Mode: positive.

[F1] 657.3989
95.0859 (21, C7H11+), 97.0288 (29, C5H5O2+), 109.1015 (30, C8H13+), 115.0392 (46, C5H7O3+), 127.1119 (44, C8H15O+), 173.1326 (18, C13H17+), 185.1323 (26, C14H17+), 187.1479 (23, C14H19+), 201.0391 (22, C8H9O6+), 201.1637 (25, C15H21+), 219.0497 (18, C8H11O7+), 421.3463 (100, C30H45O+), 639.3900 (18, C38H55O8+), 657.4001 (22, C38H57O9+ precursor)
Best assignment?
Best ion formula, uncertain: C38H57O9+. Eluted at 385 s.

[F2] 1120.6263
85.0290 (16, C4H5O2+), 109.1016 (16, C8H13+), 123.1170 (10), 127.1118 (22, C8H15O+), 129.0546 (11, C6H9O3+), 403.3354 (22, C30H43+), 421.3465 (100, C30H45O+), 439.3571 (57, C30H47O2+), 449.3413 (14, C31H45O2+), 467.3507 (27), 485.3630 (14, C31H49O4+), 565.3875 (9), 583.3962 (9), 657.3997 (9, C38H57O9+)
What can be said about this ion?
C55H94NO22+; most likely C55H90O22 as [M+NH4]+. No structure assigned. Eluted at 386 s.

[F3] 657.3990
95.0860 (19, C7H11+), 97.0288 (21, C5H5O2+), 109.1015 (34, C8H13+), 115.0393 (48, C5H7O3+), 127.1120 (55, C8H15O+), 175.1478 (19, C13H19+), 185.1322 (26, C14H17+), 187.1482 (23, C14H19+), 201.0396 (22, C8H9O6+), 201.1636 (21, C15H21+), 421.3460 (100, C30H45O+), 439.3571 (19, C30H47O2+), 639.3887 (19, C38H55O8+), 657.4037 (21, C38H57O9+ precursor)
Which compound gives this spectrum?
Best ion formula, uncertain: C38H57O9+. Eluted at 386 s.

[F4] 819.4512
85.0287 (20, C4H5O2+), 95.0862 (17, C7H11+), 97.0289 (22, C5H5O2+), 109.1014 (19, C8H13+), 115.0392 (44, C5H7O3+), 127.1119 (41, C8H15O+), 175.1480 (17, C13H19+), 187.1482 (32, C14H19+), 201.0394 (27, C8H9O6+), 201.1631 (19), 219.0503 (17, C8H11O7+), 421.3463 (100), 439.3558 (24, C28H48NaO2+), 583.3999 (26)
Which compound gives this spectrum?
C42H68NaO14+; most likely C42H68O14 as [M+Na]+. No structure assigned. Likely class: Prenol lipids. This ion alone may not settle the call. Eluted at 386 s.

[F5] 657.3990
95.0859 (14, C7H11+), 97.0288 (21, C5H5O2+), 109.1016 (22, C8H13+), 115.0392 (41, C5H7O3+), 127.1120 (35, C8H15O+), 185.1325 (23, C14H17+), 187.1481 (15, C14H19+), 201.0390 (16, C8H9O6+), 201.1642 (15, C15H21+), 403.3354 (13, C30H43+), 421.3462 (100, C30H45O+), 439.3570 (23, C30H47O2+), 639.3896 (13, C38H55O8+), 657.3953 (17, C38H57O9+ precursor)
What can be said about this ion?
Best ion formula, uncertain: C38H57O9+. Eluted at 388 s.

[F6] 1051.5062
259.0428 (1, C8H12NaO8+), 747.6185 (1), 755.4344 (5, C41H64NaO11+), 773.4432 (4, C41H66NaO12+), 815.4510 (2, C34H71O21+), 833.4673 (2), 841.4554 (1), 859.4418 (2), 887.4775 (2), 947.4991 (15), 973.4683 (1), 991.4871 (20, C49H76NaO19+), 1007.5154 (7), 1051.5082 (100, C51H80NaO21+ precursor)
Identity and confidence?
C51H80NaO21+; most likely C51H80O21 as [M+Na]+. No structure assigned. Likely class: Steroids and steroid derivatives. Eluted at 389 s.

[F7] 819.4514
97.0290 (21, C5H5O2+), 109.1015 (23, C8H13+), 115.0392 (40, C5H7O3+), 127.1120 (34, C8H15O+), 173.1326 (15, C13H17+), 185.1321 (15, C14H17+), 187.1478 (25, C14H19+), 201.0398 (27, C8H9O6+), 201.1639 (22, C15H21+), 219.0502 (21, C8H11O7+), 403.3355 (17), 421.3465 (100), 439.3579 (25), 583.4012 (26)
Annotation?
C42H68NaO14+; most likely C42H68O14 as [M+Na]+. No structure assigned. Likely class: Prenol lipids. This ion alone may not settle the call. Eluted at 389 s.

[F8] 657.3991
95.0858 (20, C7H11+), 97.0288 (17, C5H5O2+), 109.1016 (26, C8H13+), 115.0392 (47, C5H7O3+), 127.1118 (44, C8H15O+), 185.1322 (22, C14H17+), 187.1479 (19, C14H19+), 201.0391 (23, C8H9O6+), 201.1642 (21, C15H21+), 219.0492 (16), 421.3459 (100, C30H45O+), 439.3573 (20, C30H47O2+), 639.3891 (18, C38H55O8+), 657.3981 (23, C38H57O9+ precursor)
What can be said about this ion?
Best ion formula, uncertain: C38H57O9+. Eluted at 390 s.

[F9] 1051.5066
259.0419 (2, C8H12NaO8+), 539.3555 (1), 755.4334 (6, C41H64NaO11+), 773.4438 (4, C41H66NaO12+), 815.4537 (1), 833.4661 (2), 859.4451 (2, C44H68NaO15+), 887.4884 (3), 905.4905 (1), 907.4484 (1), 947.4974 (15, C48H76NaO17+), 991.4866 (20, C49H76NaO19+), 1007.5209 (7, C50H80NaO19+), 1051.5078 (100, C51H80NaO21+ precursor)
Identity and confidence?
C51H80NaO21+; most likely C51H80O21 as [M+Na]+. No structure assigned. Likely class: Steroids and steroid derivatives. Eluted at 390 s.

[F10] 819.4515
85.0290 (21, C4H5O2+), 97.0288 (22, C5H5O2+), 109.1016 (28, C8H13+), 115.0392 (50, C5H7O3+), 127.1118 (39, C8H15O+), 175.1484 (20, C13H19+), 187.1478 (30, C14H19+), 201.0394 (29, C8H9O6+), 201.1636 (21, C15H21+), 219.0500 (21, C8H11O7+), 403.3376 (24, C30H43+), 421.3460 (100), 439.3577 (35), 583.3998 (24)
Identity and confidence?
C42H68NaO14+; most likely C42H68O14 as [M+Na]+. No structure assigned. Likely class: Prenol lipids. This ion alone may not settle the call. Eluted at 390 s.

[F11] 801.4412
85.0290 (23, C4H5O2+), 97.0287 (34, C5H5O2+), 109.1018 (21, C8H13+), 115.0393 (58, C5H7O3+), 127.1118 (47, C8H15O+), 173.1328 (21, C13H17+), 185.1326 (18, C14H17+), 187.1481 (26, C14H19+), 201.0396 (35, C8H9O6+), 201.1640 (28, C15H21+), 219.0505 (25, C8H11O7+), 403.3355 (25), 421.3464 (100), 801.4471 (19, C42H66NaO13+ precursor)
What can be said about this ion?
C42H66NaO13+; most likely C42H66O13 as [M+Na]+. No structure assigned. This ion alone may not settle the call. Eluted at 390 s.

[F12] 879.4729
85.0290 (16, C4H5O2+), 109.1015 (29, C8H13+), 115.0392 (23, C5H7O3+), 127.1116 (29, C8H15O+), 159.1169 (19, C12H15+), 173.1327 (26, C13H17+), 185.1328 (23, C14H17+), 187.1479 (19, C14H19+), 199.1479 (18, C15H19+), 201.0394 (17, C8H9O6+), 201.1638 (30, C15H21+), 403.3356 (27), 421.3465 (100), 439.3560 (27)
Which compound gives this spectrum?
Best ion formula, uncertain: C44H72NaO16+. This ion alone may not settle the call. Eluted at 391 s.

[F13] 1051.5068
259.0421 (2, C8H12NaO8+), 755.4333 (7, C41H64NaO11+), 773.4448 (3, C41H66NaO12+), 815.4554 (2, C43H68NaO13+), 833.4647 (1), 841.4376 (1), 859.4374 (3, C42H67O18+), 887.4752 (2, C46H72NaO15+), 905.4835 (1), 947.4977 (14), 973.4784 (1), 991.4875 (23, C49H76NaO19+), 1007.5150 (6), 1051.5082 (100, C51H80NaO21+ precursor)
Identity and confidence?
C51H80NaO21+; most likely C51H80O21 as [M+Na]+. No structure assigned. Likely class: Steroids and steroid derivatives. Eluted at 391 s.

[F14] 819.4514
85.0289 (17, C4H5O2+), 97.0289 (25, C5H5O2+), 109.1015 (24, C8H13+), 115.0392 (49, C5H7O3+), 127.1119 (49, C8H15O+), 175.1482 (23, C13H19+), 187.1481 (34, C14H19+), 201.0392 (33, C8H9O6+), 201.1637 (28, C15H21+), 219.0499 (21, C8H11O7+), 403.3356 (19), 421.3462 (100), 439.3571 (28), 583.3991 (28)
Identity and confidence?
C42H68NaO14+; most likely C42H68O14 as [M+Na]+. No structure assigned. Likely class: Prenol lipids. This ion alone may not settle the call. Eluted at 391 s.

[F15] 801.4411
85.0289 (25, C4H5O2+), 97.0288 (42, C5H5O2+), 105.0186 (22, C3H5O4+), 109.1015 (33, C8H13+), 115.0392 (76, C5H7O3+), 127.1118 (59, C8H15O+), 175.1482 (22, C13H19+), 185.1327 (22, C14H17+), 187.1481 (33, C14H19+), 201.0392 (44, C8H9O6+), 201.1638 (35, C15H21+), 219.0500 (25, C8H11O7+), 421.3463 (100), 801.4433 (27, C42H66NaO13+ precursor)
What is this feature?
C42H66NaO13+; most likely C42H66O13 as [M+Na]+. No structure assigned. This ion alone may not settle the call. Eluted at 391 s.

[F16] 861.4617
85.0290 (24, C4H5O2+), 109.1014 (43, C8H13+), 115.0393 (39, C5H7O3+), 127.1119 (45, C8H15O+), 159.1166 (24, C12H15+), 173.1326 (37, C13H17+), 175.1477 (23, C13H19+), 185.1323 (30, C14H17+), 187.1484 (26, C14H19+), 199.1482 (25, C15H19+), 201.0389 (25, C8H9O6+), 201.1637 (100, C15H21+), 403.3350 (29, C30H43+), 421.3462 (88, C30H45O+)
Best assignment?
Best ion formula, uncertain: C46H69O15+. Eluted at 391 s.

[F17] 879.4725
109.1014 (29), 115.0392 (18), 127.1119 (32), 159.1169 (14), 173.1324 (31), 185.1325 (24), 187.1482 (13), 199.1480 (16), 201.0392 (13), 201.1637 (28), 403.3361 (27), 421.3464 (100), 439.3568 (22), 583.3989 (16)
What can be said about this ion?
Low-mass fragments fit 173.1324 C13H17+, 159.1169 C12H15+, 115.0392 C5H7O3+, 109.1014 C8H13+. Eluted at 392 s.

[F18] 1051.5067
259.0426 (1, C8H12NaO8+), 611.3923 (1), 755.4333 (8, C41H64NaO11+), 773.4423 (3), 815.4556 (1), 833.4650 (1), 859.4455 (2), 887.4731 (3), 905.4891 (1), 947.4963 (17, C48H76NaO17+), 973.4724 (1), 991.4857 (21, C49H76NaO19+), 1007.5171 (7, C50H80NaO19+), 1051.5074 (100, C51H80NaO21+ precursor)
What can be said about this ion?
C51H80NaO21+; most likely C51H80O21 as [M+Na]+. No structure assigned. Likely class: Steroids and steroid derivatives. Eluted at 392 s.

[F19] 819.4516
85.0289 (16, C4H5O2+), 97.0288 (21, C5H5O2+), 109.1014 (22, C8H13+), 115.0392 (46, C5H7O3+), 127.1118 (40, C8H15O+), 175.1481 (17, C13H19+), 185.1326 (19, C14H17+), 187.1480 (29, C14H19+), 201.0392 (29, C8H9O6+), 201.1634 (21, C15H21+), 219.0499 (22, C8H11O7+), 421.3463 (100), 439.3566 (29), 583.3994 (32)
Annotation?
Best ion formula, uncertain: C42H68NaO14+. This ion alone may not settle the call. Eluted at 392 s.

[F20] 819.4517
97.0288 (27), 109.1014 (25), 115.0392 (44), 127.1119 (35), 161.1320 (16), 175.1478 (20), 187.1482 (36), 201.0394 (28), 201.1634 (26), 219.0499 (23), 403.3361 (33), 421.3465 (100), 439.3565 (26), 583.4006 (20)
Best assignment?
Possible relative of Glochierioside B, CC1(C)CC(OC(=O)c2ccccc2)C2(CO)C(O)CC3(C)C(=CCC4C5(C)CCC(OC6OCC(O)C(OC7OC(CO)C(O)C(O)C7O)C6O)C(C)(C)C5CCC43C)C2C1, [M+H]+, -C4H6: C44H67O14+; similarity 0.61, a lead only. Low-mass fragments fit 115.0392 C5H7O3+, 109.1014 C8H13+, 97.0288 C5H5O2+. Eluted at 394 s.

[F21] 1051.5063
259.0427 (2, C8H12NaO8+), 611.3924 (1), 755.4330 (7), 773.4410 (3), 803.4527 (1), 815.4525 (2, C34H71O21+), 833.4656 (1), 859.4426 (2), 887.4773 (2), 905.4817 (2), 947.4967 (16, C48H76NaO17+), 991.4861 (22, C49H76NaO19+), 1007.5176 (8, C50H80NaO19+), 1051.5077 (100, C51H80NaO21+ precursor)
What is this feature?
C51H80NaO21+; most likely C51H80O21 as [M+Na]+. No structure assigned. Likely class: Steroids and steroid derivatives. Eluted at 395 s.

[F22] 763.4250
85.0290 (14, C4H5O2+), 95.0860 (21, C7H11+), 97.0288 (24, C5H5O2+), 105.0186 (15, C3H5O4+), 109.1015 (100, C8H13+), 115.0393 (66, C5H7O3+), 123.1171 (23), 185.1325 (15, C14H17+), 201.0393 (40, C8H9O6+), 219.0501 (19, C8H11O7+), 403.3358 (25, C30H43+), 421.3463 (42, C30H45O+), 439.3572 (17, C30H47O2+), 449.3411 (17, C31H45O2+)
What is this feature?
Best ion formula, uncertain: C41H63O13+. Eluted at 395 s.

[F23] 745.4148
95.0859 (19, C7H11+), 97.0288 (17, C5H5O2+), 109.1015 (100, C8H13+), 115.0392 (39, C5H7O3+), 127.1119 (17, C8H15O+), 173.1324 (31, C13H17+), 175.1482 (16, C13H19+), 185.1323 (24, C14H17+), 187.1480 (16, C14H19+), 201.0393 (27, C8H9O6+), 201.1637 (21, C15H21+), 403.3360 (45, C30H43+), 421.3464 (34, C30H45O+), 449.3415 (25, C31H45O2+)
Annotation?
Best ion formula, uncertain: C41H61O12+. This ion alone may not settle the call. Eluted at 395 s.

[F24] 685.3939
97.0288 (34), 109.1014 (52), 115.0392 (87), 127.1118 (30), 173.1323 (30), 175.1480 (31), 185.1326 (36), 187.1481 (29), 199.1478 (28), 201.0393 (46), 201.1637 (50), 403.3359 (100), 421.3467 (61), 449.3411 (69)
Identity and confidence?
Ranked ion formulas (unconfirmed): C39H57O10+ 0.82. The first would be C39H56O10 as [M+H]+. If C39H57O10+: peaks explained: 449.3411 C31H45O2+, 421.3467 C30H45O+, 403.3359 C30H43+, 201.1637 C15H21+, 201.0393 C8H9O6+, 199.1478 C15H19+, 187.1481 C14H19+, 185.1326 C14H17+, 175.1480 C13H19+, 173.1323 C13H17+, 127.1118 C8H15O+, 115.0392 C5H7O3+, 109.1014 C8H13+, 97.0288 C5H5O2+. Eluted at 396 s.

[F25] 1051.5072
259.0430 (1), 755.4343 (10, C41H64NaO11+), 773.4444 (4, C41H66NaO12+), 803.4546 (1, C42H68NaO13+), 815.4556 (2), 833.4666 (1), 841.4383 (1), 859.4467 (1), 887.4796 (2), 905.4825 (1), 947.4951 (18, C48H76NaO17+), 991.4866 (18, C49H76NaO19+), 1007.5179 (9, C50H80NaO19+), 1051.5076 (100, C51H80NaO21+ precursor)
Best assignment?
C51H80NaO21+; most likely C51H80O21 as [M+Na]+. No structure assigned. Likely class: Steroids and steroid derivatives. Eluted at 396 s.

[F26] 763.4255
95.0860 (18, C7H11+), 97.0288 (21, C5H5O2+), 105.0185 (16, C3H5O4+), 109.1015 (100, C8H13+), 115.0392 (61, C5H7O3+), 121.1014 (14, C9H13+), 123.1170 (22), 185.1325 (16, C14H17+), 201.0394 (31, C8H9O6+), 219.0496 (18, C8H11O7+), 403.3367 (22, C30H43+), 421.3465 (42, C30H45O+), 439.3564 (16, C30H47O2+), 449.3412 (16, C31H45O2+)
What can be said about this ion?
Best ion formula, uncertain: C41H63O13+. Eluted at 396 s.

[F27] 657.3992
95.0859 (15, C7H11+), 97.0289 (19, C5H5O2+), 109.1015 (29, C8H13+), 115.0393 (38, C5H7O3+), 123.1169 (15), 127.1119 (38, C8H15O+), 185.1325 (19, C14H17+), 187.1480 (16, C14H19+), 201.0394 (22, C8H9O6+), 201.1639 (15, C15H21+), 219.0497 (17, C8H11O7+), 421.3464 (100, C30H45O+), 439.3575 (17, C30H47O2+), 657.3995 (20, C38H57O9+ precursor)
Best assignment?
Best ion formula, uncertain: C38H57O9+. Eluted at 396 s.

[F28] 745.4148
95.0859 (16, C7H11+), 109.1015 (100, C8H13+), 115.0391 (33, C5H7O3+), 121.1014 (14, C9H13+), 173.1325 (27, C13H17+), 175.1477 (17, C13H19+), 185.1329 (27, C14H17+), 187.1479 (16, C14H19+), 199.1487 (15, C15H19+), 201.0393 (21, C8H9O6+), 201.1637 (23, C15H21+), 403.3354 (41, C30H43+), 421.3464 (35, C30H45O+), 449.3423 (19, C31H45O2+)
Identity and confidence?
Best ion formula, uncertain: C41H61O12+. This ion alone may not settle the call. Eluted at 397 s.

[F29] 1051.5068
259.0425 (1, C8H12NaO8+), 611.3919 (1, C35H56NaO7+), 755.4326 (3), 773.4441 (15, C41H66NaO12+), 803.4473 (1, C40H67O16+), 815.4487 (1), 833.4651 (10, C43H70NaO14+), 859.4433 (2, C44H68NaO15+), 887.4770 (2), 905.4864 (1, C46H74NaO16+), 947.4964 (15, C48H76NaO17+), 991.4871 (15, C49H76NaO19+), 1007.5188 (5, C50H80NaO19+), 1051.5076 (100, C51H80NaO21+ precursor)
Annotation?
C51H80NaO21+; most likely C51H80O21 as [M+Na]+. No structure assigned. Eluted at 397 s.

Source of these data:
Organism: Astragalus canadensis
MS platform: Orbitrap Fusion
Sample metadata: setting: botanical garden, adult live plants
Dataset: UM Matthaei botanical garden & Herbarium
